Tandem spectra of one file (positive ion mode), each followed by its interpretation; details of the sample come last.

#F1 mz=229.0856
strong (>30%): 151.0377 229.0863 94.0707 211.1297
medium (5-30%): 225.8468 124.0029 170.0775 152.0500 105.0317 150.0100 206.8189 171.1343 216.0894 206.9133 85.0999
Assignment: Best ion formula, uncertain: C14H13O3+. Some main peaks are unassigned, so the spectrum may be mixed. Eluted at 316 s.

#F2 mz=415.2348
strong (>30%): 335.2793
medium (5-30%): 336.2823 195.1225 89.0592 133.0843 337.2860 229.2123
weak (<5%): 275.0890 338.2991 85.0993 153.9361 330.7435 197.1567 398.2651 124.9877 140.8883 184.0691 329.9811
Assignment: Neutral losses: SO3 to 335.2793. By mass alone: 89.0592 C4H9O2+. No confident formula. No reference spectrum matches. Eluted at 315 s.

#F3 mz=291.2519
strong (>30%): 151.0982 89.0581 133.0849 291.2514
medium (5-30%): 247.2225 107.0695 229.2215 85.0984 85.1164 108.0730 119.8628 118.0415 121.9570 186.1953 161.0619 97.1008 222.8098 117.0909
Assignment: Best ion formula, uncertain: C16H35O4+. This scan alone may not settle the call. Some main peaks are unassigned, so the spectrum may be mixed. Eluted at 313 s.

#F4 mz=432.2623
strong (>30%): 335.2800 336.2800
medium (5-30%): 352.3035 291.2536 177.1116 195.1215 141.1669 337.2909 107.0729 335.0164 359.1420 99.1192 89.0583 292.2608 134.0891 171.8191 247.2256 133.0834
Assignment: Neutral losses: SO3 to 352.3035. By mass alone: 89.0583 C4H9O2+. No confident formula. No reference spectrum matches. Eluted at 317 s.

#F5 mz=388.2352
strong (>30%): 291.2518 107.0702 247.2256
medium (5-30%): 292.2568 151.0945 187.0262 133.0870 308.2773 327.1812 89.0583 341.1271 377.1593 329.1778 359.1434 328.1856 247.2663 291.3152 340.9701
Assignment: Neutral losses: SO3 to 308.2773. By mass alone: 107.0702 C4H11O3+, 89.0583 C4H9O2+. No confident formula. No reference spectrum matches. Eluted at 313 s.

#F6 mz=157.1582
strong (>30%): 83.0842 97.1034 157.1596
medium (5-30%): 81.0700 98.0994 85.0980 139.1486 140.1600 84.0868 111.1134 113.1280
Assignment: Ion formula C10H21O+; adduct and structure open. This ion alone may not settle the call. Eluted at 315 s.

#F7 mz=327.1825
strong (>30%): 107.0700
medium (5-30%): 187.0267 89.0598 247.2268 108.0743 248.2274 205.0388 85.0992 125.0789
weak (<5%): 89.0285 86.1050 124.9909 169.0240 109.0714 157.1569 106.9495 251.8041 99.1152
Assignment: Neutral losses: SO3 to 247.2268. By mass alone: 107.0700 C4H11O3+, 89.0598 C4H9O2+. Possible markers: 89.0598 (polyethylene glycol unit). No confident formula. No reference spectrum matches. Eluted at 312 s.

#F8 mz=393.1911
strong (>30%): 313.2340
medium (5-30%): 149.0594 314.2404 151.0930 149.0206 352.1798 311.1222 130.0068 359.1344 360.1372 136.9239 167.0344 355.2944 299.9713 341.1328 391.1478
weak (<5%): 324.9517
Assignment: Ion C16H34NaO7S+, likely [M+Na]+ of C16H34O7S; structure open. Class: Organic sulfuric acids and derivatives. This ion alone may not settle the call. (p = 0.86). Eluted at 314 s.
Peaks: m/z 313.2340 C16H34NaO4+ (SO3 lost); m/z 149.0594 C9H9O2+

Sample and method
Source given for the study: Homo sapiens
Acquired on: maXis
Sample metadata: method: UPLC-Q-TOF maXis positive mode; material: personal beauty product
Dataset: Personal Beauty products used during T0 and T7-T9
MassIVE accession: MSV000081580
